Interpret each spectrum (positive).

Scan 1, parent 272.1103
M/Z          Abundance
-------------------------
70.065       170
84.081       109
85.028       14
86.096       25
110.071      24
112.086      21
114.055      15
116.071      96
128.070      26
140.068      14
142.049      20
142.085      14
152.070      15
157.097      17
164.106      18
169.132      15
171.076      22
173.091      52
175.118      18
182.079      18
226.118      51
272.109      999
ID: Best ion formula, uncertain: C10H19NNaO6+. This ion alone may not settle the call. RT = 0.4 min.
Peaks: m/z 70.065 C4H8N+; m/z 84.081 C5H10N+; m/z 85.028 C4H5O2+; m/z 86.096 C5H12N+; m/z 114.055 C5H8NO2+; m/z 116.071 C5H10NO2+; m/z 128.070 C6H10NO2+; m/z 140.068 C5H11NNaO2+; m/z 142.049 C6H8NO3+; m/z 142.085 C7H12NO2+; m/z 152.070 C8H10NO2+; m/z 182.079 C7H13NNaO3+ loss of C3H6O3; m/z 272.109 precursor

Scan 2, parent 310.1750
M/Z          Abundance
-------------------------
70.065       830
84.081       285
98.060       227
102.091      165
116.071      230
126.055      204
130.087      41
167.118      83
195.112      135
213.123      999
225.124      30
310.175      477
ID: Likely Pro-Pro-Pro, O=C(O)C1CCCN1C(=O)C1CCCN1C(=O)C1CCCN1 or a close isomer (C15H23N3O4, [M+H]+). Likely class: Polypeptides. RT = 0.4 min.
Chance of each structure for C15H23N3O4 [M+H]+: Pro-Pro-Pro, O=C(O)C1CCCN1C(=O)C1CCCN1C(=O)C1CCCN1, p=77%; other, p=23%
Peaks: m/z 70.065 C4H8N+; m/z 84.081 C5H10N+; m/z 98.060 C5H8NO+; m/z 102.091 C5H12NO+; m/z 116.071 C5H10NO2+; m/z 126.055 C6H8NO2+; m/z 130.087 C6H12NO2+; m/z 167.118 C9H15N2O+; m/z 195.112 C10H15N2O2+; m/z 213.123 C10H17N2O3+ loss of C5H7NO; m/z 310.175 precursor

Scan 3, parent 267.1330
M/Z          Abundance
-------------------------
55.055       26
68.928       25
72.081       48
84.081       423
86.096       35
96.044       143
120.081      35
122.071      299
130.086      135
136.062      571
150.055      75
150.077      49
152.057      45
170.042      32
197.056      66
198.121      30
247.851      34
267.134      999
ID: Best ion formula, uncertain: C13H19N2O4+. A better scan would help confirm this. RT = 0.4 min

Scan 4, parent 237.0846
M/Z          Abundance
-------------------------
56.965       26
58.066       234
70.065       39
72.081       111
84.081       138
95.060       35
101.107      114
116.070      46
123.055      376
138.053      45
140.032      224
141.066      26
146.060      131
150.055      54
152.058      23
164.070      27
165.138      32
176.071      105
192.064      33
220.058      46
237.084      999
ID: Best ion formula, uncertain: C9H14N2NaO4+. RT = 0.4 min.
Peaks: m/z 58.066 C3H8N+; m/z 70.065 C4H8N+; m/z 72.081 C4H10N+; m/z 84.081 C5H10N+; m/z 95.060 C5H7N2+; m/z 101.107 C5H13N2+; m/z 116.070 C5H10NO2+; m/z 123.055 C6H7N2O+; m/z 138.053 C5H9NNaO2+ loss of C4H5NO2; m/z 140.032 C4H7NNaO3+ loss of C5H7NO; m/z 141.066 C6H9N2O2+ loss of C3H5NaO2; m/z 146.060 C9H8NO+ loss of H6NNaO3; m/z 150.055 C8H8NO2+ loss of CH6NNaO2; m/z 164.070 C9H10NO2+ loss of H4NNaO2; m/z 192.064 C8H11NNaO3+ loss of CH3NO; m/z 220.058 C9H11NNaO4+ loss of NH3; m/z 237.084 precursor

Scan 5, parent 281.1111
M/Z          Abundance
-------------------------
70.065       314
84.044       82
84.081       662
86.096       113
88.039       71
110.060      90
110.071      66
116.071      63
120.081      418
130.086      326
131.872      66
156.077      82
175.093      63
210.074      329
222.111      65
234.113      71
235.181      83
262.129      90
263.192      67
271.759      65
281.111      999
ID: Best ion formula, uncertain: C11H18N2NaO5+. This ion alone may not settle the call. RT = 0.5 min.
Peaks: m/z 70.065 C4H8N+; m/z 84.044 C4H6NO+; m/z 84.081 C5H10N+; m/z 86.096 C5H12N+; m/z 88.039 C3H6NO2+; m/z 110.060 C6H8NO+; m/z 120.081 C8H10N+; m/z 130.086 C6H12NO2+; m/z 156.077 C9H11NNa+; m/z 210.074 C8H13NNaO4+ loss of C3H5NO; m/z 281.111 precursor

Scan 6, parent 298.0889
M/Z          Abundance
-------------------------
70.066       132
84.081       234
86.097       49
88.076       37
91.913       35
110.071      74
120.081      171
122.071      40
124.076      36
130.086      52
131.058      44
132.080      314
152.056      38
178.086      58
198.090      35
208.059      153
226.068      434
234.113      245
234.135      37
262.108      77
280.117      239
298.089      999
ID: Best ion formula, uncertain: C11H17NNaO7+. RT = 0.5 min.
Chance of each structure for C11H17NO7 [M+Na]+: CC(O)=NC1C2OCC(O2)C(O)C1OC(C)C(=O)O, p=30%; other, p=70%
Peaks: m/z 70.066 C4H8N+; m/z 84.081 C5H10N+; m/z 86.097 C5H12N+; m/z 88.076 C4H10NO+; m/z 120.081 C8H10N+; m/z 124.076 C7H10NO+; m/z 130.086 C6H12NO2+; m/z 132.080 C9H10N+; m/z 152.056 C4H10NO5+; m/z 178.086 C10H12NO2+; m/z 208.059 C8H11NNaO4+ loss of C3H6O3; m/z 226.068 C8H13NNaO5+ loss of C3H4O2; m/z 298.089 precursor

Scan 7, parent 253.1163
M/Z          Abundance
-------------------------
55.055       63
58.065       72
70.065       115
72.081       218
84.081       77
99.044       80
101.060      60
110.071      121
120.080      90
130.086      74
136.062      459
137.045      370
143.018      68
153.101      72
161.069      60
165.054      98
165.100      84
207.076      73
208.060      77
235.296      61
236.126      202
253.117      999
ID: Precursor loses C2H7N to 208.060. Low-mass fragments fit 136.062 C5H6N5+, 130.086 C6H12NO2+, 120.080 C8H10N+, 110.071 C5H8N3+, 84.081 C5H10N+, 72.081 C4H10N+, 70.065 C4H8N+, 58.065 C3H8N+, 55.055 C4H7+. Commonly read as 136.062 (protonated adenine), 120.080 (phenylalanine immonium), 110.071 (histidine immonium), though other structures fit. RT = 0.5 min

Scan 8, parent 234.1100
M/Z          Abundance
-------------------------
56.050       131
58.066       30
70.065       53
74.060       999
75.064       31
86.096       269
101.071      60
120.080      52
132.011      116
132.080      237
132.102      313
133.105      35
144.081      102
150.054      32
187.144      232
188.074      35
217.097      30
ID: Best ion formula, uncertain: C11H17NNaO3+. This ion alone may not settle the call. RT = 0.5 min.
Peaks: m/z 56.050 C3H6N+; m/z 70.065 C4H8N+; m/z 74.060 C3H8NO+; m/z 86.096 C5H12N+; m/z 120.080 C8H10N+; m/z 132.080 C9H10N+; m/z 132.102 C6H14NO2+; m/z 144.081 C10H10N+ loss of CH7NaO3

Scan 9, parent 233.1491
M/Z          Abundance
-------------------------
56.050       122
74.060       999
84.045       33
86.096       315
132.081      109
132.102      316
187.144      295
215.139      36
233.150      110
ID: C10H21N2O4+; most likely C10H20N2O4 as [M+H]+. No structure assigned. Likely class: Carboxylic acids and derivatives. RT = 0.5 min.
Chance of each structure for C10H20N2O4 [M+H]+: Threonylleucine, CC(C)CC(NC(=O)C(N)C(C)O)C(=O)O, p=30%; Thr-Ile, CCC(C)C(NC(=O)C(N)C(C)O)C(=O)O, p=10%; other, p=60%
Peaks: m/z 56.050 C3H6N+; m/z 74.060 C3H8NO+; m/z 86.096 C5H12N+; m/z 132.081 C9H10N+; m/z 132.102 C6H14NO2+; m/z 187.144 C9H19N2O2+ loss of CH2O2; m/z 233.150 precursor

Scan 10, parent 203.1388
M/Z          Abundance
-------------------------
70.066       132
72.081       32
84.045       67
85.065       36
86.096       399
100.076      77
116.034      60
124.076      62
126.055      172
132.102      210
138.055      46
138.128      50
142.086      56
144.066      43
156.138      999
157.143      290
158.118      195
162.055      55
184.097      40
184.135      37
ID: C9H19N2O3+; most likely C9H18N2O3 as [M+H]+. No structure assigned. RT = 0.5 min

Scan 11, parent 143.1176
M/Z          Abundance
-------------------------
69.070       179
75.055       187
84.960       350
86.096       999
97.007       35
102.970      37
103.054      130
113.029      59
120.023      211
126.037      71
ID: C7H15N2O+; most likely C7H14N2O as [M+H]+. No structure assigned. Likely class: Carboxylic acids and derivatives. RT = 0.5 min.
Peaks: m/z 69.070 C5H9+ loss of C2H6N2O; m/z 75.055 C2H7N2O+ loss of C5H8; m/z 86.096 C5H12N+ loss of C2H3NO

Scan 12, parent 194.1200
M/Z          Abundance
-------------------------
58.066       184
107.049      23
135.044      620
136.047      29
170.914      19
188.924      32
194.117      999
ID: C11H16NO2+; most likely C11H15NO2 as [M+H]+. No structure assigned. RT = 0.6 min.
Chance of each structure for C11H15NO2 [M+H]+: Butyl 4-aminobenzoate, CCCCOC(=O)c1ccc(N)cc1, p=30%; pentyl pyridine-4-carboxylate, CCCCCOC(=O)c1ccncc1, p=7%; other, p=63%
Peaks: m/z 58.066 C3H8N+; m/z 135.044 C8H7O2+ loss of C3H9N; m/z 194.117 precursor

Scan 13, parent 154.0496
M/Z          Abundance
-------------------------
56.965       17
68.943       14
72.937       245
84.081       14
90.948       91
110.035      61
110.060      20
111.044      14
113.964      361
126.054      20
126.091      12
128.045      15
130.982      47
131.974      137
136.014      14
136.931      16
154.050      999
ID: Reads as inorganic or metal-containing ion. RT = 0.6 min

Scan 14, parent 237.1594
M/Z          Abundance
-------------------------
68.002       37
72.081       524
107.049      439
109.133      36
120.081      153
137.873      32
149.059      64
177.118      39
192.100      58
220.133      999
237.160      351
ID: [M+H]+ of C13H20N2O2; best candidate, uncertain: N-(4-aminobutyl)-3-(4-hydroxyphenyl)propanimidic acid, NCCCCNC(=O)CCc1ccc(O)cc1. RT = 0.6 min.
Chance of each structure for C13H20N2O2 [M+H]+: N-(4-aminobutyl)-3-(4-hydroxyphenyl)propanimidic acid, NCCCCNC(=O)CCc1ccc(O)cc1, p=64%; N-(4-aminobutyl)-3-(2-hydroxyphenyl)propanamide, NCCCCNC(=O)CCc1ccccc1O, p=3%; other, p=33%
Peaks: m/z 72.081 C4H10N+; m/z 107.049 C7H7O+; m/z 120.081 C8H10N+; m/z 149.059 C9H9O2+ loss of C4H12N2; m/z 220.133 C13H18NO2+ loss of NH3; m/z 237.160 precursor

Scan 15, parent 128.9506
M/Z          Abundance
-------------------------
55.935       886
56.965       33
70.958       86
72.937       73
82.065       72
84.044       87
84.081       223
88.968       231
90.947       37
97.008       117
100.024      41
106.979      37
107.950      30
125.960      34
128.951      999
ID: Reads as inorganic or metal-containing ion. RT = 0.6 min

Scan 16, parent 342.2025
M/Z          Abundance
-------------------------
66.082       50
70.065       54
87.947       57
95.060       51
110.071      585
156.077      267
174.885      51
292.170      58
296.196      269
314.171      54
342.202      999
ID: C16H28N3O5+; most likely C16H27N3O5 as [M+H]+. No structure assigned. Likely class: Carboxylic acids and derivatives. RT = 0.6 min.
Chance of each structure for C16H27N3O5 [M+H]+: O=C(CC(O)CCCCCCCO)NC(Cc1cnc[nH]1)C(=O)O (in silico), p=16%; other, p=84%
Peaks: m/z 70.065 C4H8N+; m/z 95.060 C5H7N2+; m/z 110.071 C5H8N3+; m/z 156.077 C6H10N3O2+; m/z 296.196 C15H26N3O3+ loss of CH2O2; m/z 314.171 C14H24N3O5+ loss of C2H4; m/z 342.202 precursor

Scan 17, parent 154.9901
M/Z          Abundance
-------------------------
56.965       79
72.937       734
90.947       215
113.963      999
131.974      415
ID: Reads as inorganic or metal-containing ion. RT = 0.6 min

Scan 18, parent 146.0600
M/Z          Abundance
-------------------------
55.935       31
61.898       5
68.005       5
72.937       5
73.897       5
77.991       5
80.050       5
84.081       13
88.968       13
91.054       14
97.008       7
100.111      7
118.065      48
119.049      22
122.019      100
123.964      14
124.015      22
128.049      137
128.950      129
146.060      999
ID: Composition C9H8NO+; not identified further. RT = 0.7 min

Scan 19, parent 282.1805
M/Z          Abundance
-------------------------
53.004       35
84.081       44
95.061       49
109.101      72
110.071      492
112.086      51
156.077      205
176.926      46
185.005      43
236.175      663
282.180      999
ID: Likely 3-(1H-imidazol-5-yl)-2-(octanoylamino)propanoic acid, CCCCCCCC(=O)NC(Cc1cnc[nH]1)C(=O)O or a close isomer (C14H23N3O3, [M+H]+). Likely class: Carboxylic acids and derivatives. RT = 0.7 min.
Chance of each structure for C14H23N3O3 [M+H]+: 3-(1H-imidazol-5-yl)-2-(octanoylamino)propanoic acid, CCCCCCCC(=O)NC(Cc1cnc[nH]1)C(=O)O, p=22%; other, p=78%
Peaks: m/z 84.081 C5H10N+; m/z 95.061 C5H7N2+; m/z 109.101 C8H13+; m/z 110.071 C5H8N3+; m/z 112.086 C5H10N3+; m/z 156.077 C6H10N3O2+; m/z 236.175 C13H22N3O+ loss of CH2O2; m/z 282.180 precursor

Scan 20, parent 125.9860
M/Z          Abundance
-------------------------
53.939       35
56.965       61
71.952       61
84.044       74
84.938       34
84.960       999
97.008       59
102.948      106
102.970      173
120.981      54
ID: Reads as inorganic or metal-containing ion. RT = 0.8 min

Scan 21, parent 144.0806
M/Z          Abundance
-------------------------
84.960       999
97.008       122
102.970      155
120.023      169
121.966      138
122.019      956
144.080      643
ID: Best ion formula, uncertain: C10H10N+. The call may need more than this one scan. Some main peaks are unassigned, so the spectrum may be mixed. RT = 0.9 min

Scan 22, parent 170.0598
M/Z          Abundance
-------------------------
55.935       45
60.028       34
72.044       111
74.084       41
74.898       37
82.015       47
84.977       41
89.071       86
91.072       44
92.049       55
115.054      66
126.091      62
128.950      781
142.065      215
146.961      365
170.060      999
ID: Composition C11H8NO+; not identified further. A better scan would help confirm this. RT = 0.9 min

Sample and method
Organism or sample type: Mus musculus
Acquired on: Q Exactive
Latitude and longitude as deposited: 42.06 N, 87.67 W
Time: necropsy
Material: stool
Method: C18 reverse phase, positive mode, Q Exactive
Sleep: sleep deprivation
Treatment: BBS (control)
Extract: methanol-water (1:1)
Strain: C57BL/6N
Project: ONR Primary - Stool
MassIVE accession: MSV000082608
